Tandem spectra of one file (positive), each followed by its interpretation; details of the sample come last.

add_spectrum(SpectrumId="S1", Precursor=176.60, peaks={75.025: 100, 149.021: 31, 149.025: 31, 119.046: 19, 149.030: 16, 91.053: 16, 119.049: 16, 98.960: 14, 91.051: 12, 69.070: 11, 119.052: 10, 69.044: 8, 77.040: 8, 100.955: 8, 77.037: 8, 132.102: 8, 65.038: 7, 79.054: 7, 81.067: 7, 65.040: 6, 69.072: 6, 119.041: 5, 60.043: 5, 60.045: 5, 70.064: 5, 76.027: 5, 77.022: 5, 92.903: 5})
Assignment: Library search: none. Formula: undetermined. Retention time: 871 s.

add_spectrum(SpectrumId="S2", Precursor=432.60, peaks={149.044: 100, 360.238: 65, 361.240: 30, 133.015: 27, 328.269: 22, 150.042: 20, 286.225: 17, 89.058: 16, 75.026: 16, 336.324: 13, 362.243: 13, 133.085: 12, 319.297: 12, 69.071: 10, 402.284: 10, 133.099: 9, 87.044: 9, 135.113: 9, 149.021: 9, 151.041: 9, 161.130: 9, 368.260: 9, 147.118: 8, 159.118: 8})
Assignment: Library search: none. Formula: undetermined. Low-mass fragments fit 135.113 C5H15N2O2+, 87.044 C4H7O2+. Retention time: 871 s.

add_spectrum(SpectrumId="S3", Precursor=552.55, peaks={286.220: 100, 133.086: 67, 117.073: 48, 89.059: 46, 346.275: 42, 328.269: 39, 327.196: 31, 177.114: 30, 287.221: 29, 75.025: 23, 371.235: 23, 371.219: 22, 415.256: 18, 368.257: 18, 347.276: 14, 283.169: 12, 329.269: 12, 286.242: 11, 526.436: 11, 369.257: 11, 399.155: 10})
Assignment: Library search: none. Formula: undetermined. Low-mass fragments fit 133.086 C6H13O3+. Commonly read as 133.086 (polyethylene glycol unit), though other structures fit. Retention time: 871 s.

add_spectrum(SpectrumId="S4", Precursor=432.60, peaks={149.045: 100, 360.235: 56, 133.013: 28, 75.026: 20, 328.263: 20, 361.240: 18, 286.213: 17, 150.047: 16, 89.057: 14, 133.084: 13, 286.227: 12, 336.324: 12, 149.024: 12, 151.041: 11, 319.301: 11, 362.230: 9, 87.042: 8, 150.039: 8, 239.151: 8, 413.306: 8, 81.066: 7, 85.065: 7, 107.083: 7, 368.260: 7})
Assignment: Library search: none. Formula: undetermined. Low-mass fragments fit 149.045 C5H9O5+, 85.065 C5H9O+. Retention time: 872 s.

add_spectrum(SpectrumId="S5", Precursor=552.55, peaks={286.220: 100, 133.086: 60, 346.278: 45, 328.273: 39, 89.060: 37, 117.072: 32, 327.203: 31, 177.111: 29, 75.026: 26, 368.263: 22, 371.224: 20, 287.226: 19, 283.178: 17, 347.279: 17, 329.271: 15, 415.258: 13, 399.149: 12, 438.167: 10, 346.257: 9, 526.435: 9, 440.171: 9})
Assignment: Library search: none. Formula: undetermined. Low-mass fragments fit 133.086 C6H13O3+, 89.060 C4H9O2+. Commonly read as 133.086 (polyethylene glycol unit), 89.060 (polyethylene glycol unit), though other structures fit. Retention time: 872 s.

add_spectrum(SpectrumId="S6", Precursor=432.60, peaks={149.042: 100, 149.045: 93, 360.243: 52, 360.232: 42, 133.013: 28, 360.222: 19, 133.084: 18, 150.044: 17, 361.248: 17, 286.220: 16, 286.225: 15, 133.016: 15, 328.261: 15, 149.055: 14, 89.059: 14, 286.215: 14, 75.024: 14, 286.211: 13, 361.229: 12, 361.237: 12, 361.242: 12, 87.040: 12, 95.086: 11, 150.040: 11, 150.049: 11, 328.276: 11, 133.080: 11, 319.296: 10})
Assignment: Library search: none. Formula: undetermined. Retention time: 873 s.

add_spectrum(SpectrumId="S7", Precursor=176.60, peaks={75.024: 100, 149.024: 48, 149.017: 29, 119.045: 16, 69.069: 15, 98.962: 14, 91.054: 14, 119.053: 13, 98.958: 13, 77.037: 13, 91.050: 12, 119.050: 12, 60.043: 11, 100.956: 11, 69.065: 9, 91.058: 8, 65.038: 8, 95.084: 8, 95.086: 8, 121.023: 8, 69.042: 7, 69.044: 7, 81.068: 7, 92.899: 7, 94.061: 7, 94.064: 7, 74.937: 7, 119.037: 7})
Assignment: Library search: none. Formula: undetermined. Retention time: 873 s.

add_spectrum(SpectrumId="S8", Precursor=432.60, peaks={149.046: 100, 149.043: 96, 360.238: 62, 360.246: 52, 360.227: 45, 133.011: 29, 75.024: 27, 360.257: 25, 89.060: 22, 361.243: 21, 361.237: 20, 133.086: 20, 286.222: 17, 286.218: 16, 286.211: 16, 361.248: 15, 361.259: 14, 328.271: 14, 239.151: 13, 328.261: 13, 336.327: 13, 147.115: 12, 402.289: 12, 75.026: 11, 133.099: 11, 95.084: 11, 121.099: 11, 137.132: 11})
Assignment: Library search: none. Formula: undetermined. Low-mass fragments fit 133.086 C6H13O3+, 89.060 C4H9O2+. Commonly read as 133.086 (polyethylene glycol unit), 89.060 (polyethylene glycol unit), though other structures fit. Retention time: 874 s.

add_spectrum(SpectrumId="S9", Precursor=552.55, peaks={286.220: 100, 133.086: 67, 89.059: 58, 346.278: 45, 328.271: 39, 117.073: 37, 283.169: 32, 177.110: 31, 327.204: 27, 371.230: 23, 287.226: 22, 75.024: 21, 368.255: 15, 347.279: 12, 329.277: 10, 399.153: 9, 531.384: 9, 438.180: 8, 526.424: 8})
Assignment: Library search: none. Formula: undetermined. Low-mass fragments fit 133.086 C6H13O3+. Commonly read as 133.086 (polyethylene glycol unit), though other structures fit. Retention time: 875 s.

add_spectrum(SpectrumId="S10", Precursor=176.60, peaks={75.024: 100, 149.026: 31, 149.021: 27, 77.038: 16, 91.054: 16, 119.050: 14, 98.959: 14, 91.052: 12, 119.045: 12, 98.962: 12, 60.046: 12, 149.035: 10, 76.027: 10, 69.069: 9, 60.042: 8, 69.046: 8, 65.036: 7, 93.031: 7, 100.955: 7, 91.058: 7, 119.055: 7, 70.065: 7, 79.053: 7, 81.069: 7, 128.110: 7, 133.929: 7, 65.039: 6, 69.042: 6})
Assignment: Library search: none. Formula: undetermined. Retention time: 875 s.

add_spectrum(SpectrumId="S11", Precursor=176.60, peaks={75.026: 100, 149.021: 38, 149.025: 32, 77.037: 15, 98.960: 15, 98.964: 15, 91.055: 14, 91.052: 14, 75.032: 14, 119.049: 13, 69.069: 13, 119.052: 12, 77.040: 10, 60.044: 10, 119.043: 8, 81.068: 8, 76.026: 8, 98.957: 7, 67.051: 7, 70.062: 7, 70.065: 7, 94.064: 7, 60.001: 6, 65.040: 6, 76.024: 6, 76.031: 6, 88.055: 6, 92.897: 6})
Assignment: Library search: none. Formula: undetermined. Retention time: 876 s.

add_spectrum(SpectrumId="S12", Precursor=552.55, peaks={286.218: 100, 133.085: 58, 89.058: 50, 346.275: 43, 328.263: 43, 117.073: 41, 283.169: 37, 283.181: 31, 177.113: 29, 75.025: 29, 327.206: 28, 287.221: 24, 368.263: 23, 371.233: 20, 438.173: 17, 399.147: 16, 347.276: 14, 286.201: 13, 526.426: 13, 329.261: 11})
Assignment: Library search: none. Formula: undetermined. Retention time: 876 s.

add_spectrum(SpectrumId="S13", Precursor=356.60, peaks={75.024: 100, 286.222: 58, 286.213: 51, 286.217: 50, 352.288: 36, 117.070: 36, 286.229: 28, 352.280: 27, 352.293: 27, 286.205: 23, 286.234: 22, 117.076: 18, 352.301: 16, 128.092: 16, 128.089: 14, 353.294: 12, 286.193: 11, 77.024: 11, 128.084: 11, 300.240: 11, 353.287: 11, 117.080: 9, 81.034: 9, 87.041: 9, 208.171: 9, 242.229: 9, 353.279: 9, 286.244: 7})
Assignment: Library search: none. Formula: undetermined. Low-mass fragments fit 117.070 C9H9+, 81.034 C5H5O+, 77.024 C2H5O3+. Retention time: 877 s.

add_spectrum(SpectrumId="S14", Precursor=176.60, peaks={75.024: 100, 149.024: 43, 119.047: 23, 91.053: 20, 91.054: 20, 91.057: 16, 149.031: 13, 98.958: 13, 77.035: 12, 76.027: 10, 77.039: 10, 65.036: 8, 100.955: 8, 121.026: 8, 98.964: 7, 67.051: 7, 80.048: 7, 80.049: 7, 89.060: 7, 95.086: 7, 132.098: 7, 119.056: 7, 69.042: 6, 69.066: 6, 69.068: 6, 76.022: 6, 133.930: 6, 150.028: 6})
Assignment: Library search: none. Formula: undetermined. Retention time: 878 s.

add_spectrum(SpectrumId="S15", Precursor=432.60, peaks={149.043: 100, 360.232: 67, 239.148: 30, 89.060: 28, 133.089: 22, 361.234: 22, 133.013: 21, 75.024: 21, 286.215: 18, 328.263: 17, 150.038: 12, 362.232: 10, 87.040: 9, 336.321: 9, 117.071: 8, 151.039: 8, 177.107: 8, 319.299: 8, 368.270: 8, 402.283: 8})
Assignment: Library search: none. Formula: undetermined. Low-mass fragments fit 151.039 C8H7O3+, 89.060 C4H9O2+. Commonly read as 89.060 (polyethylene glycol unit), though other structures fit. Retention time: 878 s.

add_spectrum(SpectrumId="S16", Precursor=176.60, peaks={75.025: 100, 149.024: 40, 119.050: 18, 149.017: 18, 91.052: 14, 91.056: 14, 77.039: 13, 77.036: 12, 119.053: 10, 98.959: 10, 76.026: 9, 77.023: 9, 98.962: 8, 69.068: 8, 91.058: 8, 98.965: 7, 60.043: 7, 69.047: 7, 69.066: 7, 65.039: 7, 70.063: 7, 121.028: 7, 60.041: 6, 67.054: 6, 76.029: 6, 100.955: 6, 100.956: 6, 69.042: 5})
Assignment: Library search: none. Formula: undetermined. Retention time: 878 s.

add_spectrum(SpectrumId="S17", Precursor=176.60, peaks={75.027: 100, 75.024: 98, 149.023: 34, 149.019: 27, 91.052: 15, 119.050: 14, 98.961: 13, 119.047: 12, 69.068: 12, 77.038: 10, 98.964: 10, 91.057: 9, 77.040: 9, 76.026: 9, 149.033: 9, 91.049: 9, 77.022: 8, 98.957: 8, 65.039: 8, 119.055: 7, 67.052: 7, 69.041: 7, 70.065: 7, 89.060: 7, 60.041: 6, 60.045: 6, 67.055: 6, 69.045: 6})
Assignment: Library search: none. Formula: undetermined. Retention time: 879 s.

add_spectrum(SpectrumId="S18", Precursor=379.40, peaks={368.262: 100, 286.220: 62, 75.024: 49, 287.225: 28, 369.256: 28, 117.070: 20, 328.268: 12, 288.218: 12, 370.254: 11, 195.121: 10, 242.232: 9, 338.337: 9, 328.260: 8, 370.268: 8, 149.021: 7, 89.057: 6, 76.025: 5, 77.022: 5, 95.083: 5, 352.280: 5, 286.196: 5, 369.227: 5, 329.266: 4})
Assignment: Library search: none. Formula: undetermined. Low-mass fragments fit 117.070 C9H9+. Retention time: 880 s.

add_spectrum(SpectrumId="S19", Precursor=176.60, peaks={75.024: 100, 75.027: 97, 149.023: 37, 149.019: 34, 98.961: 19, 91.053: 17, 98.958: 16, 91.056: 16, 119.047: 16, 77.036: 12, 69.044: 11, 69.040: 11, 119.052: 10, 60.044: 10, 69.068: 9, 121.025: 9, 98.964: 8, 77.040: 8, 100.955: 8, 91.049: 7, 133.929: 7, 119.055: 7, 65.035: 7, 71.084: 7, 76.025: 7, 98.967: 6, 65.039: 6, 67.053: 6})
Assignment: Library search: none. Formula: undetermined. Retention time: 880 s.

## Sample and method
Organism listed for the study: Water
Study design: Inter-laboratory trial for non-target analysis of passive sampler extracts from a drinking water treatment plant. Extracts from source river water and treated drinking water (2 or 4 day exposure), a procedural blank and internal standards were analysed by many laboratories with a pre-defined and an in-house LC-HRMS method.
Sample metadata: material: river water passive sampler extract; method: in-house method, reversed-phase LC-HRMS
